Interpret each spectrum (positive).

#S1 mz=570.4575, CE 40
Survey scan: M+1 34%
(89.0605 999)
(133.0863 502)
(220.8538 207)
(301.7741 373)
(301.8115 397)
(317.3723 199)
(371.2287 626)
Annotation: The ion is C29H64NO9+. This scan alone may not settle the call. Observed at 173 s.

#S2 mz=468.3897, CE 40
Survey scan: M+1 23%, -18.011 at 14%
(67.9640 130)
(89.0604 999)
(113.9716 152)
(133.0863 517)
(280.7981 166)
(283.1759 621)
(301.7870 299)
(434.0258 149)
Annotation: Likely formula C24H50O7 ([M+NH4]+, ion C24H54NO7+). Observed at 173 s.

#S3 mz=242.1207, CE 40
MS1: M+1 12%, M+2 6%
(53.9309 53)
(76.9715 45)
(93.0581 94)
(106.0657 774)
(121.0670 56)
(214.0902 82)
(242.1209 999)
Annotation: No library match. Formula candidates: C12H20NO2S+ (score 0.41, explains 55%). Neutral losses: C2H4 to 214.0902. Fragments with one fitting formula: 106.0657 C7H8N+. Observed at 173 s.

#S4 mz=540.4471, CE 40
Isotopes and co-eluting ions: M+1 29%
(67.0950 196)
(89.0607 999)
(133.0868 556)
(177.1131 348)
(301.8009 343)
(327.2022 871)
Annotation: [M+NH4]+ of C28H58O8; a weak lead is CCCCCCCCCCCCCCOCCOCCOCCOCCOCCOCCOCCO or something close to it. Likely class: Organooxygen compounds. Observed at 174 s.
Candidates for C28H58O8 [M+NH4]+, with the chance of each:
  CCCCCCCCCCCCCCOCCOCCOCCOCCOCCOCCOCCO 0.59
  none of these 0.41

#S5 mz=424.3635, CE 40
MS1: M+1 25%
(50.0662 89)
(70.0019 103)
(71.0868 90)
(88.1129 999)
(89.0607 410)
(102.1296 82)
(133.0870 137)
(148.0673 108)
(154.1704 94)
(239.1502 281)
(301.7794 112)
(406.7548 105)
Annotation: Tentative composition C22H50NO6+. Likely class: Organooxygen compounds. Observed at 175 s.
Assigned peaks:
  239.1502 C10H23O6+
  71.0868 C5H11+

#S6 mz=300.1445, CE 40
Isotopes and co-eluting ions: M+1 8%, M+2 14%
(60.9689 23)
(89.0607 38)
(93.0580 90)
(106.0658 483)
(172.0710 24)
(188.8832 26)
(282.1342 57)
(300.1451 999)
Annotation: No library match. Formula candidates: C14H22NO6+ (score 0.88, explains 63%). If right, neutral C14H21NO6, [M+H]+. If C14H22NO6+: assigned ions: 106.0658 C7H8N+, 89.0607 C4H9O2+. Observed at 175 s.

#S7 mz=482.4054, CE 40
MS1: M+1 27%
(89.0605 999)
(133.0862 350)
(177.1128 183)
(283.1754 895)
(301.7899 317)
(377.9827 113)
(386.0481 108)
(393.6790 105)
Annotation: The ion is C25H56NO7+. This scan alone may not settle the call. Observed at 176 s.

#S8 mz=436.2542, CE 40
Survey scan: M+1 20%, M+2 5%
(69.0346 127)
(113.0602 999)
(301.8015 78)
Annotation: [M+NH4]+ of C20H34O9; best candidate, uncertain: C=C(C)C(=O)OCCOCCOCCOCCOCCOCCOC(=O)C(=C)C. Likely class: Carboxylic acids and derivatives. Observed at 176 s.
Candidates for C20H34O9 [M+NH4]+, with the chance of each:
  C=C(C)C(=O)OCCOCCOCCOCCOCCOCCOC(=O)C(=C)C 0.67
  none of these 0.33
Assigned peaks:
  113.0602 C6H9O2+
  69.0346 C4H5O+

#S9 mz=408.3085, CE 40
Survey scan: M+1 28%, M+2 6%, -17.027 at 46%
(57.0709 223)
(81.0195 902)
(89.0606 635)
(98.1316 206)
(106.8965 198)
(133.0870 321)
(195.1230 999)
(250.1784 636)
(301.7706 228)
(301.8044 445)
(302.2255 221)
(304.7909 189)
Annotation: Tentative composition C22H43NNaO4+. This ion alone may not settle the call. Observed at 176 s.
Assigned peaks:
  250.1784 C13H25NNaO2+
  81.0195 CH5O4+
  57.0709 C4H9+

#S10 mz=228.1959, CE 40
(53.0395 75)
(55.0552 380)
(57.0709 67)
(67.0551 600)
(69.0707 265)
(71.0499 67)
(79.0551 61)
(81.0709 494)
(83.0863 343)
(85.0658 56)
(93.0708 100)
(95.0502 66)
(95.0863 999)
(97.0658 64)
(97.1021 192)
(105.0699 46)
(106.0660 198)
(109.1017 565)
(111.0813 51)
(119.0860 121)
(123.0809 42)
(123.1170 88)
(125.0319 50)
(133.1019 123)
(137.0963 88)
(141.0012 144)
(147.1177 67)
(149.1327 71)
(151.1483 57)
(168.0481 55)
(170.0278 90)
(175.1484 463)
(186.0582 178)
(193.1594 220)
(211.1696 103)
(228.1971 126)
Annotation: Likely formula C13H25NO2 ([M+H]+, ion C13H26NO2+). The spectrum may be mixed. Observed at 176 s.
Assigned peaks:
  228.1971 C13H26NO2+ precursor
  193.1594 C13H21O+ (loss of H2O + NH3)
  175.1484 C13H19+ (loss of 2 H2O + NH3)
  151.1483 C11H19+ (loss of C2H7NO2)
  149.1327 C11H17+ (loss of C2H9NO2)
  147.1177 C11H15+ (loss of C2H11NO2)
  133.1019 C10H13+ (loss of C3H13NO2)
  123.1170 C9H15+
  123.0809 C8H11O+
  119.0860 C9H11+
  111.0813 C7H11O+
  109.1017 C8H13+
  106.0660 C7H8N+
  105.0699 C8H9+
  97.1021 C7H13+
  97.0658 C6H9O+
  95.0863 C7H11+
  95.0502 C6H7O+
  93.0708 C7H9+
  85.0658 C5H9O+
  83.0863 C6H11+
  81.0709 C6H9+
  79.0551 C6H7+
  71.0499 C4H7O+
  69.0707 C5H9+
  67.0551 C5H7+
  57.0709 C4H9+
  55.0552 C4H7+
  53.0395 C4H5+

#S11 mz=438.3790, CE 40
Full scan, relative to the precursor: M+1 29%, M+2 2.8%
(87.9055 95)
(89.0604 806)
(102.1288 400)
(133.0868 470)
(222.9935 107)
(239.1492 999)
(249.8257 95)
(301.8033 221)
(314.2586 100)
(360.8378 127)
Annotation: The ion is C23H52NO6+. Likely class: Organooxygen compounds. This scan alone may not settle the call. Observed at 176 s.

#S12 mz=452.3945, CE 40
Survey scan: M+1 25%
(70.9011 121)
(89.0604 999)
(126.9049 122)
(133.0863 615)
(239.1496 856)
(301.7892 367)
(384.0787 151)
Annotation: Likely CCCCCCCCCCCCCCOCCOCCOCCOCCOCCO or a close isomer (C24H50O6, [M+NH4]+). Likely class: Organooxygen compounds. Observed at 177 s.
Candidates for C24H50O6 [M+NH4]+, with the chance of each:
  CCCCCCCCCCCCCCOCCOCCOCCOCCOCCO 0.72
  none of these 0.28
Assigned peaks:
  239.1496 C10H23O6+

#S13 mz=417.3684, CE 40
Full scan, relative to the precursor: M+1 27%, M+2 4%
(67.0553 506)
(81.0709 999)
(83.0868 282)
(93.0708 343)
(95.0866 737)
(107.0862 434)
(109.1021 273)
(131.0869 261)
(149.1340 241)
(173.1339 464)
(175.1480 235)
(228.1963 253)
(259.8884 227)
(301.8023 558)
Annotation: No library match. No formula scored well. Fragments with one fitting formula: 173.1339 C13H17+, 109.1021 C8H13+, 107.0862 C8H11+, 95.0866 C7H11+, 93.0708 C7H9+. Observed at 177 s.

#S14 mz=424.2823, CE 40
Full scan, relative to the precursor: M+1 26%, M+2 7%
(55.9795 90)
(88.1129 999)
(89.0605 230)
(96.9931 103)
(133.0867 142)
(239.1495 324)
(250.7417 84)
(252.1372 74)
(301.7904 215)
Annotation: Tentative composition C22H43KNO4+. This ion alone may not settle the call. Observed at 177 s.
Assigned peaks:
  252.1372 C12H23KNO2+
  96.9931 C4HO3+
  88.1129 C5H14N+

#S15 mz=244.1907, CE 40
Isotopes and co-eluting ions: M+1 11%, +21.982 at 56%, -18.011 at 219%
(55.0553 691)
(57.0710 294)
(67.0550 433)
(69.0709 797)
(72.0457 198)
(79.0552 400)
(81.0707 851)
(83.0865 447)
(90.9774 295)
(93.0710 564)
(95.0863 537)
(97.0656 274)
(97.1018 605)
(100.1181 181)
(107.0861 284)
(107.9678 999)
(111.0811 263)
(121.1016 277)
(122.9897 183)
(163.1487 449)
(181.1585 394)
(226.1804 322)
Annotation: The ion is C13H26NO3+. Observed at 177 s.
Assigned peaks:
  163.1487 C12H19+ (loss of CH7NO3)
  121.1016 C9H13+
  111.0811 C7H11O+
  107.0861 C8H11+
  97.1018 C7H13+
  97.0656 C6H9O+
  95.0863 C7H11+
  93.0710 C7H9+
  83.0865 C6H11+
  81.0707 C6H9+
  79.0552 C6H7+
  72.0457 C3H6NO+
  69.0709 C5H9+
  67.0550 C5H7+
  57.0710 C4H9+
  55.0553 C4H7+

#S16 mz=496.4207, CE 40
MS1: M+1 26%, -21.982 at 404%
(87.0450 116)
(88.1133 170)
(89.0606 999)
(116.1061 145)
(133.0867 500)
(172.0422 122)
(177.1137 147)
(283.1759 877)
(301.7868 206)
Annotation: Likely formula C26H54O7 ([M+NH4]+, ion C26H58NO7+). Observed at 178 s.
Candidates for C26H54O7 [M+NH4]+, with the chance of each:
  3,6,9,12,15,18-Hexaoxadotriacontan-1-ol, CCCCCCCCCCCCCCOCCOCCOCCOCCOCCOCCO 0.30
  CCCCCCCCCCCCC(C)OCCOCCOCCOCCOCCOCCO (in silico) 0.07
  none of these 0.63
Assigned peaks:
  87.0450 C4H7O2+

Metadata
Acquired on: Thermo Q Exactive HF hybrid Orbitrap
Study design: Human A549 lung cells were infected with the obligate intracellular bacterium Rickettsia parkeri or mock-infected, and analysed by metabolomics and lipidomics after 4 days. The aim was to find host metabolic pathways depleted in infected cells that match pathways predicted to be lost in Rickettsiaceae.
This injection: run type: blank
Dataset: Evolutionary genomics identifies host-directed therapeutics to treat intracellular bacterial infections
